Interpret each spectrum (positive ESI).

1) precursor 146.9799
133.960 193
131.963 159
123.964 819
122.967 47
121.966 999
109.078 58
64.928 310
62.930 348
Likely inorganic or metal-containing ion. Estimated probability 0.80. Observed at 765 s.

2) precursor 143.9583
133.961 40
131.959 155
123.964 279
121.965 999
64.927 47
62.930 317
Likely inorganic or metal-containing ion. Estimated probability 0.80. Observed at 773 s.

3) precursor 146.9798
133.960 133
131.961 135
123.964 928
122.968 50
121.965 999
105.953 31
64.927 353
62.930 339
Likely inorganic or metal-containing ion. Estimated probability 0.80. Observed at 787 s.

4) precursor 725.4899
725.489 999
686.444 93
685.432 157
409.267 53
Best ion formula, uncertain: C39H73NaO8P+. What was isolated is the M+2 isotope of that ion. Observed at 756 s.

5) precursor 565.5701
565.564 137 C36H73N2O2+ precursor
563.379 85
562.393 51
328.337 62
327.339 221
311.313 208
310.311 999 C20H40NO+
309.323 106
300.310 85
299.306 318 C18H39N2O+
284.289 49
283.280 203
282.280 999 C18H36NO+
281.293 175
[M+H]+ of C36H72N2O2; a weak lead is N-[2-(hexadecanoylamino)ethyl]octadecanamide, CCCCCCCCCCCCCCCCCC(=O)NCCNC(=O)CCCCCCCCCCCCCCC or something close to it. A better scan would help confirm this. Estimated probability 0.69. Observed at 782 s.
Chance of each structure for C36H72N2O2 [M+H]+: 0.69 N-[2-(hexadecanoylamino)ethyl]octadecanamide, CCCCCCCCCCCCCCCCCC(=O)NCCNC(=O)CCCCCCCCCCCCCCC; 0.31 other

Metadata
Source given for the study: food metagenome
Instrument: maXis
Material: butterfish 20
Method: dilution 5x
Title: GFOP - subsets - Qemistree
Repository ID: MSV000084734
